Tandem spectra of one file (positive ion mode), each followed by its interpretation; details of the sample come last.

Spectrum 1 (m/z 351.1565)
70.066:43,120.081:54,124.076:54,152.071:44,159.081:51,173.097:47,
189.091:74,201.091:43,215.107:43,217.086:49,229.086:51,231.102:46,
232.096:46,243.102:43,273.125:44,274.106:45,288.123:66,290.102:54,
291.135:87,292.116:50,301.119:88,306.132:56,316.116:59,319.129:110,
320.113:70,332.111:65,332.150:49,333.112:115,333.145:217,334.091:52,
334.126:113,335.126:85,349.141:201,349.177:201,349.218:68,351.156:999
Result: Tentative composition C17H23N2O6+. Elutes at 203 s.
Peak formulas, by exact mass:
  70.066: C4H8N+
  120.081: C8H10N+
  124.076: C7H10NO+
  152.071: C8H10NO2+ (C9H13NO4 lost)
  159.081: C11H11O+ (C6H12N2O5 lost)
  173.097: C12H13O+ (C5H10N2O5 lost)
  189.091: C12H13O2+ (C5H10N2O4 lost)
  201.091: C13H13O2+ (C4H10N2O4 lost)
  215.107: C14H15O2+ (C3H8N2O4 lost)
  217.086: C13H13O3+ (C4H10N2O3 lost)
  229.086: C14H13O3+ (C3H10N2O3 lost)
  231.102: C14H15O3+ (C3H8N2O3 lost)
  232.096: C13H14NO3+ (C4H9NO3 lost)
  243.102: C15H15O3+ (C2H8N2O3 lost)
  273.125: C15H17N2O3+ (C2H6O3 lost)
  288.123: C16H18NO4+ (CH5NO2 lost)
  290.102: C15H16NO5+ (C2H7NO lost)
  291.135: C15H19N2O4+ (C2H4O2 lost)
  301.119: C16H17N2O4+ (CH6O2 lost)
  319.129: C16H19N2O5+ (CH4O lost)
  320.113: C16H18NO6+ (CH5N lost)
  333.145: C17H21N2O5+ (H2O lost)
  335.126: C16H19N2O6+ (CH4 lost)
  351.156: C17H23N2O6+ precursor

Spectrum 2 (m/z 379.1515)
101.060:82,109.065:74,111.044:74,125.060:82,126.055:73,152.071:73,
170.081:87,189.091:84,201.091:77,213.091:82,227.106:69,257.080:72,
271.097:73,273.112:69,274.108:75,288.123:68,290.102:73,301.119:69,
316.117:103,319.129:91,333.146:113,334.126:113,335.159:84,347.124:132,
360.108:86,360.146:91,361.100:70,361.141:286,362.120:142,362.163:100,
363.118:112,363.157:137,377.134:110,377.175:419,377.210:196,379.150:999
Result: Tentative composition C18H23N2O7+. Elutes at 204 s.
Peak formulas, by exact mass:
  101.060: C5H9O2+
  109.065: C7H9O+
  111.044: C6H7O2+
  125.060: C7H9O2+
  126.055: C6H8NO2+
  152.071: C8H10NO2+
  170.081: C8H12NO3+
  189.091: C12H13O2+ (C6H10N2O5 lost)
  201.091: C13H13O2+ (C5H10N2O5 lost)
  213.091: C14H13O2+ (C4H10N2O5 lost)
  227.106: C15H15O2+ (C3H8N2O5 lost)
  257.080: C15H13O4+ (C3H10N2O3 lost)
  271.097: C16H15O4+ (C2H8N2O3 lost)
  273.112: C16H17O4+ (C2H6N2O3 lost)
  274.108: C15H16NO4+ (C3H7NO3 lost)
  288.123: C16H18NO4+ (C2H5NO3 lost)
  290.102: C15H16NO5+ (C3H7NO2 lost)
  301.119: C16H17N2O4+ (C2H6O3 lost)
  319.129: C16H19N2O5+ (C2H4O2 lost)
  333.146: C17H21N2O5+ (CH2O2 lost)
  335.159: C17H23N2O5+ (CO2 lost)
  347.124: C17H19N2O6+ (CH4O lost)
  361.141: C18H21N2O6+ (H2O lost)
  363.118: C17H19N2O7+ (CH4 lost)
  379.150: C18H23N2O7+ precursor

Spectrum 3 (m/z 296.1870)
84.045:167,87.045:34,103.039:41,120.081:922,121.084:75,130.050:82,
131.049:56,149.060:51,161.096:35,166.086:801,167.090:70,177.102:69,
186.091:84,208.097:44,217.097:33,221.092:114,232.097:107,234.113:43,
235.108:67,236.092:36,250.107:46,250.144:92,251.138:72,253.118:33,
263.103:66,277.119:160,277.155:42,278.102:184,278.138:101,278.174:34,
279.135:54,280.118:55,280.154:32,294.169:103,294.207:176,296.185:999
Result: C16H26NO4+; most likely C16H25NO4 as [M+H]+. No structure assigned. Elutes at 204 s.
Peak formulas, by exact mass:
  84.045: C4H6NO+
  103.039: C4H7O3+ (C12H19NO lost)
  120.081: C8H10N+ (C8H16O4 lost)
  130.050: C5H8NO3+ (C11H18O lost)
  131.049: C9H7O+ (C7H19NO3 lost)
  149.060: C9H9O2+ (C7H17NO2 lost)
  166.086: C9H12NO2+ (C7H14O2 lost)
  208.097: C11H14NO3+ (C5H12O lost)
  234.113: C13H16NO3+ (C3H10O lost)
  250.144: C14H20NO3+ (C2H6O lost)
  296.185: C16H26NO4+ precursor

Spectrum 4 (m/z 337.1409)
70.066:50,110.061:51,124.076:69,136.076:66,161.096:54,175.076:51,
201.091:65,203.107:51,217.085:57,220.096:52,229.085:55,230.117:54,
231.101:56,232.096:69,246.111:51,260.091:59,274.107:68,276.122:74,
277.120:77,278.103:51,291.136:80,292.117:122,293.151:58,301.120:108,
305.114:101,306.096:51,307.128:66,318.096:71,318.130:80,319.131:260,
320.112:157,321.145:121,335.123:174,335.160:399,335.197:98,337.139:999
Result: Tentative composition C16H21N2O6+. Elutes at 204 s.
Peak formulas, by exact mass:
  70.066: C4H8N+
  110.061: C6H8NO+
  124.076: C7H10NO+
  136.076: C8H10NO+
  161.096: C11H13O+ (C5H8N2O5 lost)
  175.076: C11H11O2+ (C5H10N2O4 lost)
  201.091: C13H13O2+ (C3H8N2O4 lost)
  203.107: C13H15O2+ (C3H6N2O4 lost)
  217.085: C13H13O3+ (C3H8N2O3 lost)
  220.096: C12H14NO3+ (C4H7NO3 lost)
  229.085: C14H13O3+ (C2H8N2O3 lost)
  230.117: C14H16NO2+ (C2H5NO4 lost)
  231.101: C14H15O3+ (C2H6N2O3 lost)
  232.096: C13H14NO3+ (C3H7NO3 lost)
  260.091: C14H14NO4+ (C2H7NO2 lost)
  274.107: C15H16NO4+ (CH5NO2 lost)
  276.122: C15H18NO4+ (CH3NO2 lost)
  277.120: C14H17N2O4+ (C2H4O2 lost)
  278.103: C14H16NO5+ (C2H5NO lost)
  291.136: C15H19N2O4+ (CH2O2 lost)
  292.117: C15H18NO5+ (CH3NO lost)
  293.151: C15H21N2O4+ (CO2 lost)
  301.120: C16H17N2O4+ (2 H2O lost)
  305.114: C15H17N2O5+ (CH4O lost)
  306.096: C15H16NO6+ (CH5N lost)
  307.128: C15H19N2O5+ (CH2O lost)
  319.131: C16H19N2O5+ (H2O lost)
  320.112: C16H18NO6+ (NH3 lost)
  337.139: C16H21N2O6+ precursor

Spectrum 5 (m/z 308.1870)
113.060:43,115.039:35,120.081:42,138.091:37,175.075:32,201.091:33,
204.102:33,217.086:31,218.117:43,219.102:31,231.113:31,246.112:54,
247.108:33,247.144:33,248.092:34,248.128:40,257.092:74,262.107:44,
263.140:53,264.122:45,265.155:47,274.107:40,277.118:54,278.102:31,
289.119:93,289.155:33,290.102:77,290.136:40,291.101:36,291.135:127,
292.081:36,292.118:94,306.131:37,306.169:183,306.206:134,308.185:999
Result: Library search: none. No confident formula. Low-mass fragments fit 120.081 C8H10N+, 115.039 C5H7O3+, 113.060 C6H9O2+. Possible markers: 120.081 (phenylalanine immonium). Elutes at 204 s.

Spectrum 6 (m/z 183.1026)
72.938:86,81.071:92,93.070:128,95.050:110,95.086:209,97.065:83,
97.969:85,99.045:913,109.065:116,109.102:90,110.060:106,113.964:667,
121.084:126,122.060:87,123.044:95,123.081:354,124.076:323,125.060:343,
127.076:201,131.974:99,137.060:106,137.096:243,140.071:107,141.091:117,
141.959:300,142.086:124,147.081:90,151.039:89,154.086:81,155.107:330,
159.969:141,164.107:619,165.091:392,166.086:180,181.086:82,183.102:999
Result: C10H15O3+; most likely C10H14O3 as [M+H]+. No structure assigned. Elutes at 204 s.
Peak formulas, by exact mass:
  81.071: C6H9+ (C4H6O3 lost)
  93.070: C7H9+ (C3H6O3 lost)
  95.050: C6H7O+ (C4H8O2 lost)
  95.086: C7H11+ (C3H4O3 lost)
  97.065: C6H9O+ (C4H6O2 lost)
  99.045: C5H7O2+ (C5H8O lost)
  109.065: C7H9O+ (C3H6O2 lost)
  109.102: C8H13+ (C2H2O3 lost)
  123.044: C7H7O2+ (C3H8O lost)
  123.081: C8H11O+ (C2H4O2 lost)
  125.060: C7H9O2+ (C3H6O lost)
  127.076: C7H11O2+ (C3H4O lost)
  137.060: C8H9O2+ (C2H6O lost)
  137.096: C9H13O+ (CH2O2 lost)
  141.091: C8H13O2+ (C2H2O lost)
  147.081: C10H11O+ (2 H2O lost)
  155.107: C9H15O2+ (CO lost)
  165.091: C10H13O2+ (H2O lost)
  183.102: C10H15O3+ precursor

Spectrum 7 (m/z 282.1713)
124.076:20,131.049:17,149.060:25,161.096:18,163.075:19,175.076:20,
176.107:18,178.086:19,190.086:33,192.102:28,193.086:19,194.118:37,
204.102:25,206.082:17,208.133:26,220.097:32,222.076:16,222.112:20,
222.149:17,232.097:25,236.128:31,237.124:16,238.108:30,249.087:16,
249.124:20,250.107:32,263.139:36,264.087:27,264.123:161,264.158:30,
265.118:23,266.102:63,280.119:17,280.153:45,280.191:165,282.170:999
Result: C15H24NO4+; most likely C15H23NO4 as [M+H]+. No structure assigned. Elutes at 205 s.

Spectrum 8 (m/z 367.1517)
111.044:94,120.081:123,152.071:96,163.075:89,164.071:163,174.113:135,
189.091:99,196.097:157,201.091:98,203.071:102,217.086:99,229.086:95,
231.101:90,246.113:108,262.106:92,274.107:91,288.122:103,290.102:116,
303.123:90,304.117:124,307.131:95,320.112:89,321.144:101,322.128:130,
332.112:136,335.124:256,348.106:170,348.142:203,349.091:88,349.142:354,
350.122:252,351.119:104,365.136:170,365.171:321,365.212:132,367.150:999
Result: Tentative composition C17H23N2O7+. This scan alone may not settle the call. Elutes at 206 s.
Peak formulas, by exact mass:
  111.044: C6H7O2+
  120.081: C8H10N+
  152.071: C8H10NO2+
  163.075: C10H11O2+
  164.071: C9H10NO2+
  174.113: C8H16NO3+ (C9H7NO4 lost)
  189.091: C12H13O2+ (C5H10N2O5 lost)
  196.097: C10H14NO3+ (C7H9NO4 lost)
  201.091: C13H13O2+ (C4H10N2O5 lost)
  203.071: C12H11O3+ (C5H12N2O4 lost)
  217.086: C13H13O3+ (C4H10N2O4 lost)
  229.086: C14H13O3+ (C3H10N2O4 lost)
  231.101: C14H15O3+ (C3H8N2O4 lost)
  246.113: C14H16NO3+ (C3H7NO4 lost)
  274.107: C15H16NO4+ (C2H7NO3 lost)
  288.122: C16H18NO4+ (CH5NO3 lost)
  290.102: C15H16NO5+ (C2H7NO2 lost)
  304.117: C16H18NO5+ (CH5NO2 lost)
  307.131: C15H19N2O5+ (C2H4O2 lost)
  320.112: C16H18NO6+ (CH5NO lost)
  321.144: C16H21N2O5+ (CH2O2 lost)
  322.128: C16H20NO6+ (CH3NO lost)
  332.112: C17H18NO6+ (H2O + NH3 lost)
  335.124: C16H19N2O6+ (CH4O lost)
  350.122: C17H20NO7+ (NH3 lost)
  351.119: C16H19N2O7+ (CH4 lost)
  367.150: C17H23N2O7+ precursor

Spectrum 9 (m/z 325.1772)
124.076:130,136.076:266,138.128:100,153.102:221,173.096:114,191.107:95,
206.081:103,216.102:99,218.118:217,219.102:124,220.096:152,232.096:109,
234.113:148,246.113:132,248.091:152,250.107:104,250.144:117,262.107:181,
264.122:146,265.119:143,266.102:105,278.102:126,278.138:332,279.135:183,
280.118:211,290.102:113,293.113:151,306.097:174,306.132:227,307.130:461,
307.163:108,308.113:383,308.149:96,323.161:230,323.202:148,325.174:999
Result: Tentative composition C16H25N2O5+. Elutes at 206 s.
Peak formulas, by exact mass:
  124.076: C7H10NO+
  136.076: C8H10NO+ (C8H15NO4 lost)
  138.128: C9H16N+ (C7H9NO5 lost)
  153.102: C8H13N2O+ (C8H12O4 lost)
  173.096: C12H13O+ (C4H12N2O4 lost)
  191.107: C12H15O2+ (C4H10N2O3 lost)
  206.081: C11H12NO3+ (C5H13NO2 lost)
  216.102: C13H14NO2+ (C3H11NO3 lost)
  218.118: C13H16NO2+ (C3H9NO3 lost)
  219.102: C13H15O3+ (C3H10N2O2 lost)
  220.096: C12H14NO3+ (C4H11NO2 lost)
  232.096: C13H14NO3+ (C3H11NO2 lost)
  234.113: C13H16NO3+ (C3H9NO2 lost)
  246.113: C14H16NO3+ (C2H9NO2 lost)
  248.091: C13H14NO4+ (C3H11NO lost)
  250.107: C13H16NO4+ (C3H9NO lost)
  250.144: C14H20NO3+ (C2H5NO2 lost)
  262.107: C14H16NO4+ (C2H9NO lost)
  264.122: C14H18NO4+ (C2H7NO lost)
  265.119: C13H17N2O4+ (C3H8O lost)
  266.102: C13H16NO5+ (C3H9N lost)
  278.138: C15H20NO4+ (CH5NO lost)
  279.135: C14H19N2O4+ (C2H6O lost)
  280.118: C14H18NO5+ (C2H7N lost)
  308.149: C16H22NO5+ (NH3 lost)
  325.174: C16H25N2O5+ precursor

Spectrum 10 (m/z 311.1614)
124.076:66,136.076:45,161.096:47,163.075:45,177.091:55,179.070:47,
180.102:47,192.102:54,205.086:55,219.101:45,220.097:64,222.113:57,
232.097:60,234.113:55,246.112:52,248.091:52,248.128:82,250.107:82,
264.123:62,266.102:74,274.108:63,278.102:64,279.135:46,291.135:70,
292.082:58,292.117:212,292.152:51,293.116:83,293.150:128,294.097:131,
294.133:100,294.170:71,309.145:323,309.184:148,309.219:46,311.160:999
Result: Ion formula C15H23N2O5+; adduct and structure open. Elutes at 206 s.
Peak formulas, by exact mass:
  124.076: C7H10NO+ (C8H13NO4 lost)
  136.076: C8H10NO+ (C7H13NO4 lost)
  161.096: C11H13O+ (C4H10N2O4 lost)
  163.075: C10H11O2+ (C5H12N2O3 lost)
  177.091: C11H13O2+ (C4H10N2O3 lost)
  179.070: C10H11O3+ (C5H12N2O2 lost)
  180.102: C10H14NO2+ (C5H9NO3 lost)
  192.102: C11H14NO2+ (C4H9NO3 lost)
  205.086: C12H13O3+ (C3H10N2O2 lost)
  219.101: C13H15O3+ (C2H8N2O2 lost)
  220.097: C12H14NO3+ (C3H9NO2 lost)
  222.113: C12H16NO3+ (C3H7NO2 lost)
  232.097: C13H14NO3+ (C2H9NO2 lost)
  234.113: C13H16NO3+ (C2H7NO2 lost)
  246.112: C14H16NO3+ (CH7NO2 lost)
  248.091: C13H14NO4+ (C2H9NO lost)
  248.128: C14H18NO3+ (CH5NO2 lost)
  250.107: C13H16NO4+ (C2H7NO lost)
  264.123: C14H18NO4+ (CH5NO lost)
  266.102: C13H16NO5+ (C2H7N lost)
  279.135: C14H19N2O4+ (CH4O lost)
  293.150: C15H21N2O4+ (H2O lost)
  294.133: C15H20NO5+ (NH3 lost)
  311.160: C15H23N2O5+ precursor

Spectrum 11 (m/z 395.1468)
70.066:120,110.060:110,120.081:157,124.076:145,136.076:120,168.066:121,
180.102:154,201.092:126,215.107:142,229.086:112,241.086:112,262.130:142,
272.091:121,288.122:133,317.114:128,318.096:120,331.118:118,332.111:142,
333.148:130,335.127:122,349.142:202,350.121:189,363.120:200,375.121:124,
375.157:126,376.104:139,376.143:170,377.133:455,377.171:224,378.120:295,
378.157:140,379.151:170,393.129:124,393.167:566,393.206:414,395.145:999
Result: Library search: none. No confident formula. Neutral losses: NH3 to 378.120, CH4O to 363.120, CH2O2 to 349.142. Low-mass fragments fit 120.081 C8H10N+, 110.060 C6H8NO+, 70.066 C4H8N+. Possible markers: 120.081 (phenylalanine immonium), 70.066 (proline immonium). Elutes at 206 s.

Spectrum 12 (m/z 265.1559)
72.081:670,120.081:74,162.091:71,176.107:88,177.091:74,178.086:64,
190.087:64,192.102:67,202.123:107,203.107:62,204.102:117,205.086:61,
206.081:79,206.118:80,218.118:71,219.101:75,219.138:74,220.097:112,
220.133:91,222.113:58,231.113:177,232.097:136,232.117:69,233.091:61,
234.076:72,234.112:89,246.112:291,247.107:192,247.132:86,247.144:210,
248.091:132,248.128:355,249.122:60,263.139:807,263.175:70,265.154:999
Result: Ion formula C14H21N2O3+; adduct and structure open. Elutes at 206 s.
Peak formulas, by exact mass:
  72.081: C4H10N+ (C10H11NO3 lost)
  120.081: C8H10N+ (C6H11NO3 lost)
  162.091: C10H12NO+ (C4H9NO2 lost)
  176.107: C11H14NO+ (C3H7NO2 lost)
  177.091: C11H13O2+ (C3H8N2O lost)
  178.086: C10H12NO2+ (C4H9NO lost)
  190.087: C11H12NO2+ (C3H9NO lost)
  192.102: C11H14NO2+ (C3H7NO lost)
  202.123: C13H16NO+ (CH5NO2 lost)
  203.107: C13H15O2+ (CH6N2O lost)
  204.102: C12H14NO2+ (C2H7NO lost)
  205.086: C12H13O3+ (C2H8N2 lost)
  206.081: C11H12NO3+ (C3H9N lost)
  206.118: C12H16NO2+ (C2H5NO lost)
  218.118: C13H16NO2+ (CH5NO lost)
  219.101: C13H15O3+ (CH6N2 lost)
  220.097: C12H14NO3+ (C2H7N lost)
  220.133: C13H18NO2+ (CH3NO lost)
  222.113: C12H16NO3+ (C2H5N lost)
  231.113: C13H15N2O2+ (CH6O lost)
  234.112: C13H16NO3+ (CH5N lost)
  247.144: C14H19N2O2+ (H2O lost)
  248.128: C14H18NO3+ (NH3 lost)
  265.154: C14H21N2O3+ precursor

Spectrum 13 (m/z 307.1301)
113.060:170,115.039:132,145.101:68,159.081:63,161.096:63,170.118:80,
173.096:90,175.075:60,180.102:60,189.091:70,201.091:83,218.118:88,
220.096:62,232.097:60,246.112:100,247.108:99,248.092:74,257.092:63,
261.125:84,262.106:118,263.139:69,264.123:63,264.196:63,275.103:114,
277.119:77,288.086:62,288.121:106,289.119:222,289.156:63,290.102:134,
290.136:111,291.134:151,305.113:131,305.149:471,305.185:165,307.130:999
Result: Tentative composition C15H19N2O5+. This scan alone may not settle the call. Elutes at 207 s.
Peak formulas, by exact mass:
  113.060: C6H9O2+ (C9H10N2O3 lost)
  115.039: C5H7O3+ (C10H12N2O2 lost)
  145.101: C11H13+ (C4H6N2O5 lost)
  159.081: C11H11O+ (C4H8N2O4 lost)
  161.096: C11H13O+ (C4H6N2O4 lost)
  170.118: C9H16NO2+ (C6H3NO3 lost)
  173.096: C12H13O+ (C3H6N2O4 lost)
  175.075: C11H11O2+ (C4H8N2O3 lost)
  180.102: C10H14NO2+ (C5H5NO3 lost)
  189.091: C12H13O2+ (C3H6N2O3 lost)
  201.091: C13H13O2+ (C2H6N2O3 lost)
  218.118: C13H16NO2+ (C2H3NO3 lost)
  220.096: C12H14NO3+ (C3H5NO2 lost)
  232.097: C13H14NO3+ (C2H5NO2 lost)
  246.112: C14H16NO3+ (CH3NO2 lost)
  247.108: C13H15N2O3+ (C2H4O2 lost)
  248.092: C13H14NO4+ (C2H5NO lost)
  257.092: C14H13N2O3+ (CH6O2 lost)
  261.125: C14H17N2O3+ (CH2O2 lost)
  262.106: C14H16NO4+ (CH3NO lost)
  263.139: C14H19N2O3+ (CO2 lost)
  264.123: C14H18NO4+ (HNCO lost)
  275.103: C14H15N2O4+ (CH4O lost)
  277.119: C14H17N2O4+ (CH2O lost)
  289.119: C15H17N2O4+ (H2O lost)
  290.102: C15H16NO5+ (NH3 lost)
  307.130: C15H19N2O5+ precursor

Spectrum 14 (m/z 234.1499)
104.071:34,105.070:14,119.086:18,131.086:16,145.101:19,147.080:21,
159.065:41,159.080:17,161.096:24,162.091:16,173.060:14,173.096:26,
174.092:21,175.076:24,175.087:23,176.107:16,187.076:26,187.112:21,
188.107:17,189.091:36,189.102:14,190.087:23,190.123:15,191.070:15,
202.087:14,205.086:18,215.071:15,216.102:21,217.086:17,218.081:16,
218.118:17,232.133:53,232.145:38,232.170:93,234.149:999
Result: Tentative composition C14H20NO2+. Elutes at 208 s.

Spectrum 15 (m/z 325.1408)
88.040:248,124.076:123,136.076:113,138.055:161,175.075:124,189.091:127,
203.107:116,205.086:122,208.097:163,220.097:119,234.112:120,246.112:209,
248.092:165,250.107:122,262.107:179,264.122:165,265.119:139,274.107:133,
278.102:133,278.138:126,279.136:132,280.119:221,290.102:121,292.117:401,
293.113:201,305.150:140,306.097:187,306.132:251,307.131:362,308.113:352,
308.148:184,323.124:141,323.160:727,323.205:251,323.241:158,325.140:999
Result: Tentative composition C15H21N2O6+. Elutes at 208 s.
Peak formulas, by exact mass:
  88.040: C3H6NO2+
  124.076: C7H10NO+
  136.076: C8H10NO+ (C7H11NO5 lost)
  138.055: C7H8NO2+ (C8H13NO4 lost)
  175.075: C11H11O2+ (C4H10N2O4 lost)
  189.091: C12H13O2+ (C3H8N2O4 lost)
  203.107: C13H15O2+ (C2H6N2O4 lost)
  205.086: C12H13O3+ (C3H8N2O3 lost)
  208.097: C11H14NO3+ (C4H7NO3 lost)
  220.097: C12H14NO3+ (C3H7NO3 lost)
  234.112: C13H16NO3+ (C2H5NO3 lost)
  246.112: C14H16NO3+ (CH5NO3 lost)
  248.092: C13H14NO4+ (C2H7NO2 lost)
  250.107: C13H16NO4+ (C2H5NO2 lost)
  262.107: C14H16NO4+ (CH5NO2 lost)
  264.122: C14H18NO4+ (CH3NO2 lost)
  265.119: C13H17N2O4+ (C2H4O2 lost)
  278.102: C14H16NO5+ (CH5NO lost)
  279.136: C14H19N2O4+ (CH2O2 lost)
  280.119: C14H18NO5+ (CH3NO lost)
  290.102: C15H16NO5+ (H2O + NH3 lost)
  293.113: C14H17N2O5+ (CH4O lost)
  307.131: C15H19N2O5+ (H2O lost)
  308.113: C15H18NO6+ (NH3 lost)
  325.140: C15H21N2O6+ precursor
Candidates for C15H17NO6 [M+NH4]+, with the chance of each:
  38% CCC1(O)C(=O)OCc2c1cc1n(c2=O)CCC12OCCO2
  62% other

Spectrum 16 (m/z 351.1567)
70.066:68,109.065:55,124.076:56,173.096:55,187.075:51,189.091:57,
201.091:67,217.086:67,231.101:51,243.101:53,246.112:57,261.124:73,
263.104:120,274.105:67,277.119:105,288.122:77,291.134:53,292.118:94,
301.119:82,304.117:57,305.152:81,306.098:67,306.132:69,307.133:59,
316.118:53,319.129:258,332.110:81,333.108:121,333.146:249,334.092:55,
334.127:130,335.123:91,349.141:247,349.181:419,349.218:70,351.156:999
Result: Tentative composition C17H23N2O6+. Elutes at 209 s.
Peak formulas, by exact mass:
  70.066: C4H8N+
  109.065: C7H9O+
  124.076: C7H10NO+
  173.096: C12H13O+ (C5H10N2O5 lost)
  187.075: C12H11O2+ (C5H12N2O4 lost)
  189.091: C12H13O2+ (C5H10N2O4 lost)
  201.091: C13H13O2+ (C4H10N2O4 lost)
  217.086: C13H13O3+ (C4H10N2O3 lost)
  231.101: C14H15O3+ (C3H8N2O3 lost)
  243.101: C15H15O3+ (C2H8N2O3 lost)
  246.112: C14H16NO3+ (C3H7NO3 lost)
  261.124: C14H17N2O3+ (C3H6O3 lost)
  263.104: C13H15N2O4+ (C4H8O2 lost)
  277.119: C14H17N2O4+ (C3H6O2 lost)
  291.134: C15H19N2O4+ (C2H4O2 lost)
  292.118: C15H18NO5+ (C2H5NO lost)
  301.119: C16H17N2O4+ (CH6O2 lost)
  304.117: C16H18NO5+ (CH5NO lost)
  305.152: C16H21N2O4+ (CH2O2 lost)
  306.098: C15H16NO6+ (C2H7N lost)
  316.118: C17H18NO5+ (H2O + NH3 lost)
  319.129: C16H19N2O5+ (CH4O lost)
  333.146: C17H21N2O5+ (H2O lost)
  335.123: C16H19N2O6+ (CH4 lost)
  351.156: C17H23N2O6+ precursor

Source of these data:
Listed for the study as a whole: Synechococcus, environmental samples
Mass spectrometer: Q Exactive HF-X
Preparation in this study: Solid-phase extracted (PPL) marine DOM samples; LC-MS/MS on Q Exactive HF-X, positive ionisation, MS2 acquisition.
Method: positive mode, MS2, Q Exactive HF-X
Dataset: DOM Interlab-LCMS 2021 - lab 18
